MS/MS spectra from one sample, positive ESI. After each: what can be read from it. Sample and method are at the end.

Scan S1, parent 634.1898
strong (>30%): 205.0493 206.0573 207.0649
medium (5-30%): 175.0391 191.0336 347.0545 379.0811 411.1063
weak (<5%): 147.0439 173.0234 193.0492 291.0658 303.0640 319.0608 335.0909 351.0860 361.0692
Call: Tentative composition C33H32NO12+. (p = 0.61). Retention time: 5.5 min.
Assigned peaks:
- 379.0811: C21H15O7+
- 347.0545: C20H11O6+
- 319.0608: C19H11O5+
- 207.0649: C11H11O4+
- 206.0573: C11H10O4+•
- 205.0493: C11H9O4+
- 193.0492: C10H9O4+
- 191.0336: C10H7O4+
- 175.0391: C10H7O3+

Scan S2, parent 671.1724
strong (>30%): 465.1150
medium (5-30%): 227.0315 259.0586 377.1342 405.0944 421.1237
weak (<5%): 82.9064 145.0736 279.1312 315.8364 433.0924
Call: Ion C34H32NaO13+, likely [M+Na]+ of C34H32O13; structure open. (p = 0.73). Retention time: 5.5 min.
Assigned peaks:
- 465.1150: C23H22NaO9+
- 421.1237: C31H17O2+
- 405.0944: C21H18NaO7+
- 259.0586: C12H12NaO5+
- 227.0315: C11H8NaO4+

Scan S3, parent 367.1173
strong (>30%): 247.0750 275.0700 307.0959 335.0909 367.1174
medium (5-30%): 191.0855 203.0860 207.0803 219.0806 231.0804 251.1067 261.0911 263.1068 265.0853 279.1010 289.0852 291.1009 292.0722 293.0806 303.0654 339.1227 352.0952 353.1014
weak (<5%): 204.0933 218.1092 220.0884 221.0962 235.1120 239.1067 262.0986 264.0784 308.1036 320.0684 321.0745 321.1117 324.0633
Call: Ion C21H19O6+, likely [M+H]+ of C21H18O6; structure open. (p = 0.82). Retention time: 5.5 min.
Assigned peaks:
- 367.1174: C21H19O6+ (precursor)
- 353.1014: C20H17O6+ loss of CH2
- 339.1227: C20H19O5+ loss of CO
- 335.0909: C20H15O5+ loss of CH4O
- 321.1117: C20H17O4+ loss of CH2O2
- 307.0959: C19H15O4+ loss of C2H4O2
- 303.0654: C19H11O4+ loss of C2H8O2
- 293.0806: C18H13O4+ loss of C3H6O2
- 279.1010: C18H15O3+ loss of C3H4O3
- 275.0700: C18H11O3+ loss of C3H8O3
- 265.0853: C17H13O3+
- 263.1068: C18H15O2+
- 261.0911: C18H13O2+
- 251.1067: C17H15O2+
- 247.0750: C17H11O2+
- 231.0804: C17H11O+
- 219.0806: C16H11O+
- 207.0803: C15H11O+
- 203.0860: C16H11+
- 191.0855: C15H11+

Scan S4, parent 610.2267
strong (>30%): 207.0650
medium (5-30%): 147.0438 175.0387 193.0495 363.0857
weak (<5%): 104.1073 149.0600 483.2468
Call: Tentative composition C32H36NO11+. (p = 0.80). Retention time: 5.5 min.
Assigned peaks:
- 363.0857: C21H15O6+
- 207.0650: C11H11O4+
- 193.0495: C10H9O4+
- 175.0387: C10H7O3+
- 149.0600: C9H9O2+
- 147.0438: C9H7O2+

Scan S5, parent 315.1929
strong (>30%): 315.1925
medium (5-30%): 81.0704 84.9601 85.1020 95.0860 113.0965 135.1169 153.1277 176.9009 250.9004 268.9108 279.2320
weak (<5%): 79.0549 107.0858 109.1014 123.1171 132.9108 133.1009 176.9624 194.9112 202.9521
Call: The ion is C18H28NaO3+. This ion alone may not settle the call. Retention time: 5.6 min.

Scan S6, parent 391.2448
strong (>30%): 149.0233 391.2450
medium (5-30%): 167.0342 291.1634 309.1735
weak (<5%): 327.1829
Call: Tentative composition C21H36NaO5+. This scan alone may not settle the call. (p = 0.85). Retention time: 5.6 min.
Ranked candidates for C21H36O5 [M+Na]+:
- CCCCCCCc1ccc(OCCOCCOCCOCCO)cc1 (in silico): 9%
- OCCCCCCCCCc1ccc(OCCOCCOCCO)cc1 (in silico): 5%
- not listed: 86%
Assigned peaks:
- 391.2450: C21H36NaO5+ (precursor)
- 167.0342: C8H7O4+
- 149.0233: C8H5O3+

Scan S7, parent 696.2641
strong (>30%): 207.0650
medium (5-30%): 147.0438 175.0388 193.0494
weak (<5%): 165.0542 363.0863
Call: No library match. Ranked ion formulas (unconfirmed): C36H42NO13+ 0.54. Under C36H42NO13+: peaks explained: 363.0863 C21H15O6+, 207.0650 C11H11O4+, 193.0494 C10H9O4+, 175.0388 C10H7O3+, 147.0438 C9H7O2+. Retention time: 5.7 min.

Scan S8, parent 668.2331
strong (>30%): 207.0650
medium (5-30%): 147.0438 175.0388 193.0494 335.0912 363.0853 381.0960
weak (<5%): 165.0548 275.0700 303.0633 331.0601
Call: Tentative composition C34H38NO13+. (p = 0.70). Retention time: 5.7 min.
Assigned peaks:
- 335.0912: C20H15O5+
- 207.0650: C11H11O4+
- 193.0494: C10H9O4+
- 175.0388: C10H7O3+
- 147.0438: C9H7O2+

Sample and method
Organism: Stachytarpheta cayennensis
Instrument: Q Exactive
Extract: methanol-water (4:1)
Method: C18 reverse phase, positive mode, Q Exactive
Latitude and longitude as deposited: 21.62 N, 158.01 W
Material: plant
Project: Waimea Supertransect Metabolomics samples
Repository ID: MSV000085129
